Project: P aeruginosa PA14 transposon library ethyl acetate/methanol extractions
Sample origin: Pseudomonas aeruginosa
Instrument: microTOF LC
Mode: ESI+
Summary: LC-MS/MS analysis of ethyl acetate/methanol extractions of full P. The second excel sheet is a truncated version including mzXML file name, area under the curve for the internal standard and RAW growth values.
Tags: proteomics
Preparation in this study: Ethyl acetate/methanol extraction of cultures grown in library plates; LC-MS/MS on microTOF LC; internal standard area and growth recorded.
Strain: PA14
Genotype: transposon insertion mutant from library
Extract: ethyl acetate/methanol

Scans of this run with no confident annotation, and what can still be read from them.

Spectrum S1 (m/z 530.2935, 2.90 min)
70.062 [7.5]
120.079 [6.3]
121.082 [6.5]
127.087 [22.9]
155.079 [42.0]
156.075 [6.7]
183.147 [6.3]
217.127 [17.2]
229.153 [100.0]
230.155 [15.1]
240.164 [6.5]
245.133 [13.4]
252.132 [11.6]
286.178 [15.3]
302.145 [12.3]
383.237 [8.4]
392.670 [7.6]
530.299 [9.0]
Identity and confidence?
Tentatively CCC(C)C(NC(=O)C1CCCN1C(=O)CNC(=O)C1CCCN1C(=O)C(N)Cc1ccccc1)C(=O)O or a related isomer (C27H39N5O6, [M+H]+). A better scan would help confirm this. Confidence 0.50.
Possible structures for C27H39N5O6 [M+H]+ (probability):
- CCC(C)C(NC(=O)C1CCCN1C(=O)CNC(=O)C1CCCN1C(=O)C(N)Cc1ccccc1)C(=O)O: 0.29
- CC(C)CC(NC(=O)C1CCCN1C(=O)CNC(=O)C1CCCN1C(=O)C(N)Cc1ccccc1)C(=O)O (in silico): 0.07
- CCC(C)C(NC(=O)C1CCCN1C(=O)C(Cc1ccccc1)NC(=O)C1CCCN1C(=O)CN)C(=O)O: 0.03
- none of these: 0.61
Peak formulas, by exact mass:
- 530.299 C27H40N5O6+ precursor
- 383.237 C21H35O6+
- 245.133 C19H17+
- 240.164 C7H22N5O4+
- 229.153 C11H21N2O3+
- 217.127 C8H17N4O3+
- 183.147 C10H19N2O+
- 156.075 C6H10N3O2+
- 127.087 C6H11N2O+
- 120.079 C8H10N+

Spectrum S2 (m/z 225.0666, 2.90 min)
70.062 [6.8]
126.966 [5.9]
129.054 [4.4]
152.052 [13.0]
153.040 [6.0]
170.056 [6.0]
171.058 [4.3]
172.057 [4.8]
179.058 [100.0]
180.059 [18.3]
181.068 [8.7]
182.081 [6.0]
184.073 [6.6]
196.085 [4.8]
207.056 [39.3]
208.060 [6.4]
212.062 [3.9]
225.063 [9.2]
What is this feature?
[M+H]+ of C13H8N2O2: phenazine-1-carboxylic acid, O=C(O)c1cccc2nc3ccccc3nc12. Likely class: Diazanaphthalenes. A better scan would help confirm this. Confidence 0.93.
Possible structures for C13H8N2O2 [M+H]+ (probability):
- phenazine-1-carboxylic acid, O=C(O)c1cccc2nc3ccccc3nc12: 0.93
- none of these: 0.07
Peak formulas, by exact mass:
- 225.063 C13H9N2O2+ precursor
- 207.056 C13H7N2O+
- 179.058 C12H7N2+

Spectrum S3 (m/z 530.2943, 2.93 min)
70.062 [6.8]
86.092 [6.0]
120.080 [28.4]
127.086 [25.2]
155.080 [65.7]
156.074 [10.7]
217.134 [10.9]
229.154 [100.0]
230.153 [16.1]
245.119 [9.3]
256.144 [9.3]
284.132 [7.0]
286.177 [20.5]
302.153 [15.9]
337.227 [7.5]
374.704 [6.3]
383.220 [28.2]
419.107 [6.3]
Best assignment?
C27H40N5O6+; most likely C27H39N5O6 as [M+H]+. No structure assigned. Confidence 0.89.
Possible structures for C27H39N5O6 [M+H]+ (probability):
- CCC(C)C(NC(=O)C1CCCN1C(=O)CNC(=O)C1CCCN1C(=O)C(N)Cc1ccccc1)C(=O)O: 0.38
- CC(C)CC(NC(=O)C1CCCN1C(=O)CNC(=O)C1CCCN1C(=O)C(N)Cc1ccccc1)C(=O)O (in silico): 0.12
- none of these: 0.50
Peak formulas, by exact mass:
- 337.227 C22H29N2O+
- 284.132 C11H18N5O4+
- 256.144 C15H18N3O+
- 230.153 C15H20NO+
- 229.154 C11H21N2O3+
- 217.134 C13H17N2O+
- 156.074 C6H10N3O2+
- 155.080 C7H11N2O2+
- 127.086 C6H11N2O+
- 120.080 C8H10N+

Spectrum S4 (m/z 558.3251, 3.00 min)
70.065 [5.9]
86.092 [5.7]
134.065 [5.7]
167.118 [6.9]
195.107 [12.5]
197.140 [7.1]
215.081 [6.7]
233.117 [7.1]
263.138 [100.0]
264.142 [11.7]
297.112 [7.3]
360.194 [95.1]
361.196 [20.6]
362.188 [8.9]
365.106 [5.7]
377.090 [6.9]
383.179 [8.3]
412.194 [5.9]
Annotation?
Tentatively CC(C)C(N)C(=O)NC(C(=O)N1CCCC1C(=O)N1CCCC1C(=O)NC(Cc1ccccc1)C(=O)O)C(C)C or a related isomer (C29H43N5O6, [M+H]+). A better scan would help confirm this. Confidence 0.63.
Possible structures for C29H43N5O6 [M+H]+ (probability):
- CC(C)C(N)C(=O)NC(C(=O)N1CCCC1C(=O)N1CCCC1C(=O)NC(Cc1ccccc1)C(=O)O)C(C)C: 0.63
- none of these: 0.37
Peak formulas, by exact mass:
- 412.194 C21H26N5O4+
- 360.194 C19H26N3O4+
- 263.138 C14H19N2O3+
- 233.117 C14H17O3+
- 215.081 C12H11N2O2+
- 197.140 C9H17N4O+
- 195.107 C5H15N4O4+
- 167.118 C9H15N2O+
- 70.065 C4H8N+

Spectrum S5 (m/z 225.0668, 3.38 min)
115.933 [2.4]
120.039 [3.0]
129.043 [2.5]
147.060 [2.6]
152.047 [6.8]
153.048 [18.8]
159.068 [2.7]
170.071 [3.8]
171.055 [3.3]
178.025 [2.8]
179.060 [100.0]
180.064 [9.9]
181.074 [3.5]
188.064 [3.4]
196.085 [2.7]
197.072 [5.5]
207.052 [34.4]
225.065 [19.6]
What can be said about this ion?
Likely phenazine-1-carboxylic acid, O=C(O)c1cccc2nc3ccccc3nc12 (C13H8N2O2, [M+H]+). A better scan would help confirm this. Confidence 0.71.
Possible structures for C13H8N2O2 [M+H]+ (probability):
- phenazine-1-carboxylic acid, O=C(O)c1cccc2nc3ccccc3nc12: 0.71
- none of these: 0.29
Peak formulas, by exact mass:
- 225.065 C13H9N2O2+ precursor
- 197.072 C12H9N2O+
- 179.060 C12H7N2+
- 152.047 C11H6N+

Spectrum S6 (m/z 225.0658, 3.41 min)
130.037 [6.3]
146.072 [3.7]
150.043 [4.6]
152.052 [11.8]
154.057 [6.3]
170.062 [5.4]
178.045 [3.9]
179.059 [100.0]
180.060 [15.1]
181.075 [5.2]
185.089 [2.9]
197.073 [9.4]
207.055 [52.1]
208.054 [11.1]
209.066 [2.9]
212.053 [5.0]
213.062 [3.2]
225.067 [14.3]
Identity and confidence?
Likely phenazine-1-carboxylic acid, O=C(O)c1cccc2nc3ccccc3nc12 (C13H8N2O2, [M+H]+). Likely class: Diazanaphthalenes. A better scan would help confirm this. Confidence 0.90.
Possible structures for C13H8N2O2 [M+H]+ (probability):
- phenazine-1-carboxylic acid, O=C(O)c1cccc2nc3ccccc3nc12: 0.90
- none of these: 0.10
Peak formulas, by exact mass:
- 225.067 C13H9N2O2+ precursor
- 207.055 C13H7N2O+
- 181.075 C12H9N2+
- 179.059 C12H7N2+

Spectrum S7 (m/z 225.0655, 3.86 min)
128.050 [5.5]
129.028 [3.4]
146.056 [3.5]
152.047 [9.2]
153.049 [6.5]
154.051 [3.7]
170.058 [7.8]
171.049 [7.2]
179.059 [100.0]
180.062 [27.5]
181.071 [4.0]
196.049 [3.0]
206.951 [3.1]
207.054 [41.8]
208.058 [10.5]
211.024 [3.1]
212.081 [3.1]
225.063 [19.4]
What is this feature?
Likely phenazine-1-carboxylic acid, O=C(O)c1cccc2nc3ccccc3nc12 (C13H8N2O2, [M+H]+). A better scan would help confirm this. Confidence 0.71.
Possible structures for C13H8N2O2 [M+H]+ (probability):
- phenazine-1-carboxylic acid, O=C(O)c1cccc2nc3ccccc3nc12: 0.71
- none of these: 0.29
Peak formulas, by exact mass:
- 225.063 C13H9N2O2+ precursor
- 207.054 C13H7N2O+
- 179.059 C12H7N2+
- 170.058 C11H8NO+
- 152.047 C11H6N+
- 128.050 C9H6N+

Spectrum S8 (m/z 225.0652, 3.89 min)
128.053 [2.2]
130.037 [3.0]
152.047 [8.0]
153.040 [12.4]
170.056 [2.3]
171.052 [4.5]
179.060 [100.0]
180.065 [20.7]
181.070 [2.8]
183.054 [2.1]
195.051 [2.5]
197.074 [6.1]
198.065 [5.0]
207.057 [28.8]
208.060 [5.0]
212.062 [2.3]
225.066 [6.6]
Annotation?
Likely phenazine-1-carboxylic acid, O=C(O)c1cccc2nc3ccccc3nc12 (C13H8N2O2, [M+H]+). A better scan would help confirm this. Confidence 0.76.
Possible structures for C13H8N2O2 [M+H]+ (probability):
- phenazine-1-carboxylic acid, O=C(O)c1cccc2nc3ccccc3nc12: 0.76
- none of these: 0.24
Peak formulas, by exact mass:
- 225.066 C13H9N2O2+ precursor
- 179.060 C12H7N2+
